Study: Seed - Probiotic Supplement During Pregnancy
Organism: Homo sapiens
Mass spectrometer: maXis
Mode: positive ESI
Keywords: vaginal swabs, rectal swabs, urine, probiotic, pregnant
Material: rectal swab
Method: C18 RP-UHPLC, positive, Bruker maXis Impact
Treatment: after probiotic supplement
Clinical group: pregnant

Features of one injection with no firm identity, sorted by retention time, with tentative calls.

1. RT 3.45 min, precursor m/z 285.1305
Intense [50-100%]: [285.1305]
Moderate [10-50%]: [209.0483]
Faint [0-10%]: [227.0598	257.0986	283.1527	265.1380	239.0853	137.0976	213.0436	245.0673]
Ion formula probably C14H21O6+. This scan alone may not settle the call.

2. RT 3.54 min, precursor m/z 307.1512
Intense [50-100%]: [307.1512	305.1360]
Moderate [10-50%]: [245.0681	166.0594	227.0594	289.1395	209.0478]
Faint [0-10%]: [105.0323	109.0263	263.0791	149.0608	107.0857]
Ion formula probably C15H24NaO5+. This scan alone may not settle the call.

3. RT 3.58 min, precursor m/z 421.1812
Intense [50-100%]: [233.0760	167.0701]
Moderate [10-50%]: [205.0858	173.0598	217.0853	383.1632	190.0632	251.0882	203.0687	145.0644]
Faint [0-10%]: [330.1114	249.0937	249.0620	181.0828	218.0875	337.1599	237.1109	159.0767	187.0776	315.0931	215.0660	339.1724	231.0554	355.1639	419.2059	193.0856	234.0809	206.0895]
Tentative formulas, best first: C21H29N2O5S+, score 0.11.

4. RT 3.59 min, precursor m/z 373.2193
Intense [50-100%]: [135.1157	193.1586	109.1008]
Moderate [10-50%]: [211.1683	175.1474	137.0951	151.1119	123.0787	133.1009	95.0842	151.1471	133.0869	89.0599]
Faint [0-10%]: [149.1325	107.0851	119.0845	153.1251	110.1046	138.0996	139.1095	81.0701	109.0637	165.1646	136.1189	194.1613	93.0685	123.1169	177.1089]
Likely formula C19H32O7 ([M+H]+, ion C19H33O7+). Likely class: Fatty Acyls.
Assigned peaks: m/z 211.1683 C13H23O2+; m/z 193.1586 C13H21O+; m/z 175.1474 C13H19+; m/z 165.1646 C12H21+; m/z 151.1471 C11H19+; m/z 151.1119 C10H15O+; m/z 149.1325 C11H17+; m/z 137.0951 C9H13O+; m/z 135.1157 C10H15+; m/z 133.1009 C10H13+; m/z 133.0869 C6H13O3+; m/z 123.1169 C9H15+; m/z 123.0787 C8H11O+; m/z 119.0845 C9H11+; m/z 109.1008 C8H13+; m/z 109.0637 C7H9O+; m/z 107.0851 C8H11+; m/z 95.0842 C7H11+; m/z 93.0685 C7H9+; m/z 89.0599 C4H9O2+; m/z 81.0701 C6H9+
Ranked candidates for C19H32O7 [M+H]+: CC1=CC(=O)CC(C)(C)C1CCC(C)OC1OC(CO)C(O)C(O)C1O 12%; other 88%

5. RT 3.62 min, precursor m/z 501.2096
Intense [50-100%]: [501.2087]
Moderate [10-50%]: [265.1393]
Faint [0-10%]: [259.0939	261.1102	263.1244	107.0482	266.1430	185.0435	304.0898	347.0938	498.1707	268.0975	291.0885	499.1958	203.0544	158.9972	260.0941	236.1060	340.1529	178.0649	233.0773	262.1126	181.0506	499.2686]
[M+Na]+ of C25H34O9; a weak lead is OCC1OC(OC(CCc2ccc(O)cc2)CC(O)CCc2ccc(O)cc2)C(O)C(O)C1O or something close to it. Another ion of the same compound would help confirm this.
Assigned peaks: m/z 501.2087 precursor; m/z 291.0885 C15H15O6+; m/z 265.1393 C13H22NaO4+; m/z 263.1244 C13H20NaO4+

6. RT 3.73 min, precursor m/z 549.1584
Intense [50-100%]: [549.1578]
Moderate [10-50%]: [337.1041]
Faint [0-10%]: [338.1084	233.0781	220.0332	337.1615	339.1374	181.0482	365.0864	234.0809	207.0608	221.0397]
[M+Na]+ of C24H30O13; a weak lead is COc1cc(C(=O)OCC2OC(Oc3cc(OC)c(OC)c(OC)c3)C(O)C(O)C2O)cc(OC)c1O or something close to it. Another ion of the same compound would help confirm this.
Assigned peaks: m/z 549.1578 precursor; m/z 337.1041 C18H18NaO5+; m/z 233.0781 C11H14NaO4+

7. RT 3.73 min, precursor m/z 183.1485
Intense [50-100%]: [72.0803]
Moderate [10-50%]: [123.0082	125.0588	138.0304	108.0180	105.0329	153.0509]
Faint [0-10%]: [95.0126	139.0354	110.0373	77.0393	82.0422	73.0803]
Ion formula probably C10H19N2O+. This scan alone may not settle the call. Some main peaks are unassigned, so the spectrum may be mixed.

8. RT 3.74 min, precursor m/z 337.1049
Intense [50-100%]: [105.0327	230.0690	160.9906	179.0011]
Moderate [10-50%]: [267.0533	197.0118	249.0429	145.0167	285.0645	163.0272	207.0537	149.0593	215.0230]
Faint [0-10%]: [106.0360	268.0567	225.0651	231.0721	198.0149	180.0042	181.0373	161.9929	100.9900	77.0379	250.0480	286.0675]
Ion formula probably C18H18NaO5+. The call may need more than this one scan. Some main peaks are unassigned, so the spectrum may be mixed.
